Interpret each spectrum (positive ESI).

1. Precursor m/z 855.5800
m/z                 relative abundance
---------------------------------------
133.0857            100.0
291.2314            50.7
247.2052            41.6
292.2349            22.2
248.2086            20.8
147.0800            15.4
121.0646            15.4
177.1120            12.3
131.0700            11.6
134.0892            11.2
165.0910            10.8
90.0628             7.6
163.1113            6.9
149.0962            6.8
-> Fragments with one fitting formula: 149.0962 C10H13O+, 133.0857 C6H13O3+, 131.0700 C6H11O3+, 121.0646 C8H9O+. Commonly read as 133.0857 (polyethylene glycol unit), though other structures fit. Formula: undetermined. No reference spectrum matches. It comes off at 838 s.

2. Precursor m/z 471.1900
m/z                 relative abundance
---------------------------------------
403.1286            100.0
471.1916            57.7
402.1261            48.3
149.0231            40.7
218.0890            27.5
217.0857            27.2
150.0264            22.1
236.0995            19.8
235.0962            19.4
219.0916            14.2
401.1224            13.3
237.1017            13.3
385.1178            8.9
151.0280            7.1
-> Mass differences fit C5H8 to 403.1286. Ranked ion formulas (unconfirmed): C28H27N2O5+ (score 0.45, explains 81%). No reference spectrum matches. It comes off at 805 s.

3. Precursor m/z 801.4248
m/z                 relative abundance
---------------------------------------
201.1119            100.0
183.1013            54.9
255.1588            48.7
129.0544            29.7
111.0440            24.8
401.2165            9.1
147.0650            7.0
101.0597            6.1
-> Assigned ions: 401.2165 C20H33O8+, 255.1588 C14H23O4+, 201.1119 C10H17O4+, 183.1013 C10H15O3+, 129.0544 C6H9O3+, 111.0440 C6H7O2+. Tentative composition C40H65O16+. (p = 0.82). It comes off at 764 s.
Candidates, with the chance of each: (AA-BD)2 cylic, O=C1CCCCC(=O)OCCCCOC(=O)CCCCC(=O)OCCCCO1 as [2M+H]+ (0.17) | O=C1CCCCC(=O)OCCCCOC(=O)CCCCC(=O)OCCCCOC(=O)CCCCC(=O)OCCCCOC(=O)CCCCC(=O)OCCCCO1 as [M+H]+ (0.11) | CC1COC(=O)CCCCC(=O)OCC(C)COC(=O)CCCCC(=O)OC1 as [2M+H]+ (in silico) (0.03) | CC1OC(=O)CCCCC(=O)OC(C)C(C)OC(=O)CCCCC(=O)OC1C as [2M+H]+ (in silico) (0.03) | something else (0.66)

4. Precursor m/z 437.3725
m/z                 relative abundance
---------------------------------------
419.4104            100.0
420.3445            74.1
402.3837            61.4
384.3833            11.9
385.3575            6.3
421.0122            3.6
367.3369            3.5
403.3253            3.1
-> Tentative composition C26H49N2O3+. This scan alone may not settle the call. Much of the strong signal is not assigned to this ion. It comes off at 781 s.

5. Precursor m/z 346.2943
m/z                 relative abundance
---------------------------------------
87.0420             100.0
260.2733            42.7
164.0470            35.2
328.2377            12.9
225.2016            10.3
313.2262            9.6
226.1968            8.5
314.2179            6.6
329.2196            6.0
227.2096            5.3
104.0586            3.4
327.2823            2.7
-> Ion formula C19H40NO4+; adduct and structure open. This scan alone may not settle the call. Much of the strong signal is not assigned to this ion. It comes off at 797 s.

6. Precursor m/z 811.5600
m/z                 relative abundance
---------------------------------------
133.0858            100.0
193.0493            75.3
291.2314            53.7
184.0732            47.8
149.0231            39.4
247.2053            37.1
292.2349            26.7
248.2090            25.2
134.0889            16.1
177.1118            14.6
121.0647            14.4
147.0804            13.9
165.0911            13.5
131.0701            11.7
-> Fragments with one fitting formula: 133.0858 C6H13O3+, 131.0701 C6H11O3+, 121.0647 C8H9O+. Commonly read as 133.0858 (polyethylene glycol unit), though other structures fit. Formula: undetermined. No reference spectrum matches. It comes off at 844 s.

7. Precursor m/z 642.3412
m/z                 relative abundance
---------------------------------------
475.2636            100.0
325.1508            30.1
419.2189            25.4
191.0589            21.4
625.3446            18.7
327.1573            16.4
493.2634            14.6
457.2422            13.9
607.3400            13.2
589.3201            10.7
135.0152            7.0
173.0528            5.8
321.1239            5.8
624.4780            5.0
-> Ion formula C39H48NO7+; adduct and structure open. Likely class: Benzene and substituted derivatives. This scan alone may not settle the call. (p = 0.95). It comes off at 855 s.

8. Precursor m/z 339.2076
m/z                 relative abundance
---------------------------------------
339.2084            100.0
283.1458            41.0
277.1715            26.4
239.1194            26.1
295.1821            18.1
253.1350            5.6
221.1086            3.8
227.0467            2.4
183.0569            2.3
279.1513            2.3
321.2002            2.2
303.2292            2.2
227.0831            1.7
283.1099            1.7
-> Mass differences fit C4H8 to 283.1458. Ranked ion formulas (unconfirmed): C19H32O3P+ (score 0.30, explains 83%); C20H32ClO2+ (score 0.14, explains 83%). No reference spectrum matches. It comes off at 817 s.

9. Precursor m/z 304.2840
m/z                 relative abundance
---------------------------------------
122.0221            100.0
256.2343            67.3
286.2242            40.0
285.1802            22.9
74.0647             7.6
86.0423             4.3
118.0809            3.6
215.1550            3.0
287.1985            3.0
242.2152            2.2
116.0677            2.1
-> Tentative composition C17H38NO3+. This scan alone may not settle the call. Much of the strong signal is not assigned to this ion. It comes off at 823 s.

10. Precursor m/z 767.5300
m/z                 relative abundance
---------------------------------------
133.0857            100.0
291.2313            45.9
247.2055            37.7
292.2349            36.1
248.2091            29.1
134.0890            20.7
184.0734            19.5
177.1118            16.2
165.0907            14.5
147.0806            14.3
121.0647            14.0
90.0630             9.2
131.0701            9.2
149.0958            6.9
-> Fragments with one fitting formula: 149.0958 C10H13O+, 133.0857 C6H13O3+, 131.0701 C6H11O3+, 121.0647 C8H9O+. Commonly read as 133.0857 (polyethylene glycol unit), though other structures fit. Formula: undetermined. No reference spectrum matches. It comes off at 852 s.

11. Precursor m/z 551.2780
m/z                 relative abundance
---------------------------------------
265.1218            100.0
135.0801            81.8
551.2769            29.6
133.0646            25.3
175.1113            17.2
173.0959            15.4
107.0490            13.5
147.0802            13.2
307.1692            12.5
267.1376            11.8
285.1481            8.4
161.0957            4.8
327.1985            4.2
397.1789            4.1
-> Ranked ion formulas (unconfirmed): C36H39O5+ (score 0.57, explains 94%). The first would be C36H38O5 as [M+H]+. Under C36H39O5+: fragment formulas: 265.1218 C18H17O2+, 135.0801 C9H11O+. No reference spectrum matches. It comes off at 793 s.

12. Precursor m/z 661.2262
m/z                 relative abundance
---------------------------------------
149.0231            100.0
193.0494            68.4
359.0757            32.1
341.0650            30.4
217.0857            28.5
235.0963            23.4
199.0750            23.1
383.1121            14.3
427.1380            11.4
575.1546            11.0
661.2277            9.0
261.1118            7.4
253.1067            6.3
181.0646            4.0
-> Fragments: 193.0494 C10H9O4+, 149.0231 C8H5O3+. Tentative composition C36H37O12+. (p = 0.72). It comes off at 848 s.
Candidates for C36H36O12 [M+H]+, with the chance of each: CC1(C)COC(=O)c2ccccc2C(=O)OCCOC(=O)c2ccccc2C(=O)OCC(C)(C)COC(=O)c2ccccc2C(=O)OC1 (in silico) (0.15) | something else (0.85)

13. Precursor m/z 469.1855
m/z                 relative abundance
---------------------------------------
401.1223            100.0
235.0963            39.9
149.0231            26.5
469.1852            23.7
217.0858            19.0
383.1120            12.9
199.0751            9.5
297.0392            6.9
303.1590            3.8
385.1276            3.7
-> Mass differences fit C5H8 to 401.1223. Peaks explained: 401.1223 C21H21O8+, 383.1120 C21H19O7+, 235.0963 C13H15O4+, 217.0858 C13H13O3+, 199.0751 C13H11O2+, 149.0231 C8H5O3+. Ion C26H29O8+, likely [M+H]+ of C26H28O8; structure open. (p = 0.70). It comes off at 820 s.
Candidates for C26H28O8 [M+H]+, with the chance of each: CC1(C)COC(=O)c2ccc(cc2)C(=O)OCC(C)(C)COC(=O)c2ccc(cc2)C(=O)OC1 (0.27) | CC1(C)COC(=O)c2cccc(c2)C(=O)OCC(C)(C)COC(=O)c2cccc(c2)C(=O)OC1 (0.18) | CC1(C)COC(=O)c2ccccc2C(=O)OCC(C)(C)COC(=O)c2ccccc2C(=O)OC1 (0.11) | O=C1OCCCCCOC(=O)c2ccc(cc2)C(=O)OCCCCCOC(=O)c2ccc1cc2 (0.09) | something else (0.35)

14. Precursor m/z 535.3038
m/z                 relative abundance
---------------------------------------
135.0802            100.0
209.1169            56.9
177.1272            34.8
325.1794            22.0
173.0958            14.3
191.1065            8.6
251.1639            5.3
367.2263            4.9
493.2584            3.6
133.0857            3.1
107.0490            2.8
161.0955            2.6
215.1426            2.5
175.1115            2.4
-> Fragments with one fitting formula: 135.0802 C9H11O+. Ranked ion formulas (unconfirmed): C33H43O6+ (score 0.75, explains 94%). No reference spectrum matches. It comes off at 853 s.

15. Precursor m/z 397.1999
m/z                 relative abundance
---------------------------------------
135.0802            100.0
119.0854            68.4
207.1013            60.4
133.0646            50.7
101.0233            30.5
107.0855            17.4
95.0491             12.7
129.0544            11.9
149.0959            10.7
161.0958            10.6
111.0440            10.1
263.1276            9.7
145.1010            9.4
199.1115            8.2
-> Main product ions: 135.0802 C9H11O+, 119.0854 C9H11+. Tentative composition C24H29O5+. (p = 0.58). It comes off at 839 s.
Candidates for C24H30O6 [M+H-H2O]+, with the chance of each: Dimethyldibenzylidene sorbitol, Cc1ccc(C2OC3COC(c4ccc(C)c(C)c4)OC3C(C(O)CO)O2)cc1C (0.10) | Cc1cc(C)cc(C2OC3COC(c4cc(C)cc(C)c4)OC3C(C(O)CO)O2)c1 (0.03) | something else (0.87)

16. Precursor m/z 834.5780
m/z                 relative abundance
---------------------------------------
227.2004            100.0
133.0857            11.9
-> Fragments: 227.2004 C14H27O2+, 133.0857 C6H13O3+. [M+NH4]+ of C40H80O16; a weak lead is CCCCCCCCCCCC(=O)OCCOCCOCCOCCOCCOCCOCCOCCOCCOCCOCCOCCOCCOCCO or something close to it. (p = 0.51). It comes off at 821 s.
Candidates for C40H80O16 [M+NH4]+, with the chance of each: CCCCCCCCCCCC(=O)OCCOCCOCCOCCOCCOCCOCCOCCOCCOCCOCCOCCOCCOCCO (0.51) | something else (0.49)

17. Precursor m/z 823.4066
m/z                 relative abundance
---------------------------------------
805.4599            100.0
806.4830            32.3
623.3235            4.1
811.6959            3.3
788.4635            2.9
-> Tentative composition C40H64NaO16+. This scan alone may not settle the call. It comes off at 764 s.

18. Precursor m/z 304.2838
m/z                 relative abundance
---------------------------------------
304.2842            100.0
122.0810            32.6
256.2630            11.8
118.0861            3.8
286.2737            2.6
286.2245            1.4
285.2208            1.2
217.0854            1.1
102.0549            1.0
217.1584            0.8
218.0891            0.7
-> Fragment formulas: 256.2630 C16H34NO+, 122.0810 C4H12NO3+, 118.0861 C5H12NO2+. [M+H]+ of C17H37NO3; a weak lead is N,N-bis(2-hydroxyethyl)tridecan-1-amine oxide, CCCCCCCCCCCCC[N+]([O-])(CCO)CCO or something close to it. (p = 0.68). It comes off at 766 s.
Candidates for C17H37NO3 [M+H]+, with the chance of each: N,N-bis(2-hydroxyethyl)tridecan-1-amine oxide, CCCCCCCCCCCCC[N+]([O-])(CCO)CCO (0.68) | something else (0.32)

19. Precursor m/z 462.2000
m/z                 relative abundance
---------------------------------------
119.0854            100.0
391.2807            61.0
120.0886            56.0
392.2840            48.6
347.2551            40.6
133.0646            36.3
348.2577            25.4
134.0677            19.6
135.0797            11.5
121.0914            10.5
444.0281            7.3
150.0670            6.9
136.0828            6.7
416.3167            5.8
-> Tentative composition C26H28N3O5+. This scan alone may not settle the call. (p = 0.73). It comes off at 779 s.

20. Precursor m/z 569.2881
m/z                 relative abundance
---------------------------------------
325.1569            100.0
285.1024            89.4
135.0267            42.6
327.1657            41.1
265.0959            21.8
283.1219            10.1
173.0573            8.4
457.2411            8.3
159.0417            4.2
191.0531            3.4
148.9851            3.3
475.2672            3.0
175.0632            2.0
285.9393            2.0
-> Tentative composition C36H41O6+. This scan alone may not settle the call. Much of the strong signal is not assigned to this ion. It comes off at 768 s.

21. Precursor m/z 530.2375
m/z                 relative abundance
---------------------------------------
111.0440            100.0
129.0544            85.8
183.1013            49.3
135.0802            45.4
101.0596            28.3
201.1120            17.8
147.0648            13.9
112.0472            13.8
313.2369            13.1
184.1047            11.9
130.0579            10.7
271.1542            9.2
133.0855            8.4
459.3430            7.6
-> Fragments with one fitting formula: 135.0802 C9H11O+, 129.0544 C6H9O3+, 111.0440 C6H7O2+, 101.0596 C5H9O2+. Formula: undetermined. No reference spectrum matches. It comes off at 831 s.

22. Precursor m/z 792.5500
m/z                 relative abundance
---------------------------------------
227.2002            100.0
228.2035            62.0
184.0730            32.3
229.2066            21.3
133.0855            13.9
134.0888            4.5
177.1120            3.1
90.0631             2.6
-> Fragments: 227.2002 C14H27O2+, 184.0730 C5H15NO4P+. Tentative composition C45H79NO8P+. It comes off at 834 s.

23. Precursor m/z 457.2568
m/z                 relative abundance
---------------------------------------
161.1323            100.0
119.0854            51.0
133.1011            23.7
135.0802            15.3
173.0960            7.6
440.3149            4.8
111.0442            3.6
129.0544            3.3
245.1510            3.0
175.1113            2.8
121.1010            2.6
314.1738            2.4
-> Tentative composition C27H37O6+. This scan alone may not settle the call. (p = 0.78). It comes off at 787 s.

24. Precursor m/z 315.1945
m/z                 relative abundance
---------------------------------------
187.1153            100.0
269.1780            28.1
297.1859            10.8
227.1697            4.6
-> Ion C20H27O3+, likely [M+H]+ of C20H26O3; structure open. Much of the strong signal is not assigned to this ion. It comes off at 774 s.

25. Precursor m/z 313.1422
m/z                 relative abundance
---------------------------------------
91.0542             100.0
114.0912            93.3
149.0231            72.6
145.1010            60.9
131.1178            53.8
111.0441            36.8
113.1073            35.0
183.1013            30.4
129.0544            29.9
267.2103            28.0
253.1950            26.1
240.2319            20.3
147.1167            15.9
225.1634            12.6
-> Peaks explained: 149.0231 C8H5O3+, 91.0542 C7H7+. Ion C19H21O4+, likely [M+H]+ of C19H20O4; structure open. (p = 0.78). It comes off at 806 s.
Candidates for C19H20O4 [M+H]+, with the chance of each: Benzyl butyl phthalate, CCCCOC(=O)c1ccccc1C(=O)OCc1ccccc1 (0.18) | 2-(1-phenylpentoxycarbonyl)benzoic acid, CCCCC(OC(=O)c1ccccc1C(=O)O)c1ccccc1 (0.04) | something else (0.78)

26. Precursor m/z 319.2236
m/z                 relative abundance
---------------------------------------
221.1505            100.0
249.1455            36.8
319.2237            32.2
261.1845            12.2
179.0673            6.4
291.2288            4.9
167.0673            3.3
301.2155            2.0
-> Ranked ion formulas (unconfirmed): C18H32NaO3+ (score 0.20, explains 92%). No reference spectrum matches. It comes off at 762 s.

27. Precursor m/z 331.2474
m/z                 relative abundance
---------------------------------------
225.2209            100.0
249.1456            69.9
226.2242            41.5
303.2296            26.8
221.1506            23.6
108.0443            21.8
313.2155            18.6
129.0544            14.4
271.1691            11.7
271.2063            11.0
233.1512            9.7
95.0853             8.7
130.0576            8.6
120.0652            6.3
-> Peaks explained: 225.2209 C15H29O+, 129.0544 C6H9O3+. Tentative composition C18H35O5+. It comes off at 845 s.

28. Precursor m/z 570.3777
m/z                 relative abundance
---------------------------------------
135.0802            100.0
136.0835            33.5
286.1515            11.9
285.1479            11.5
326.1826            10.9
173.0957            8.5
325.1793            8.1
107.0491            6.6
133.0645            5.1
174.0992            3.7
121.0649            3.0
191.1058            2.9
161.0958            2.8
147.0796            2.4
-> Tentative composition C34H52NO6+. This ion alone may not settle the call. (p = 0.57). It comes off at 761 s.

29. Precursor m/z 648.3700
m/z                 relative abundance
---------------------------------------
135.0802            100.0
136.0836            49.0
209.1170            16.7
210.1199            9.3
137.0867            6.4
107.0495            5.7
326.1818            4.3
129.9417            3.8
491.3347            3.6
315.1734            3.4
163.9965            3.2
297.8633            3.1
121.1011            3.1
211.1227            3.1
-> Fragments with one fitting formula: 135.0802 C9H11O+, 107.0495 C7H7O+. Formula: undetermined. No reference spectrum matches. It comes off at 848 s.

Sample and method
Sample origin: Homo sapiens
Acquired on: LTQ Orbitrap Velos
Preparation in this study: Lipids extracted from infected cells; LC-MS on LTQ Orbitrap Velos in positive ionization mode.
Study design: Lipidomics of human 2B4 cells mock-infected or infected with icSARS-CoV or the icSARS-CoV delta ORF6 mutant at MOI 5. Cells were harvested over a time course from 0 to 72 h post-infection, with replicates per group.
Sample metadata: time: 48 h post-infection; treatment: icSARS-CoV infection; material: cells; method: lipidomics, positive ionization, LTQ Orbitrap Velos; strain: 2B4; dose: MOI 5
Project: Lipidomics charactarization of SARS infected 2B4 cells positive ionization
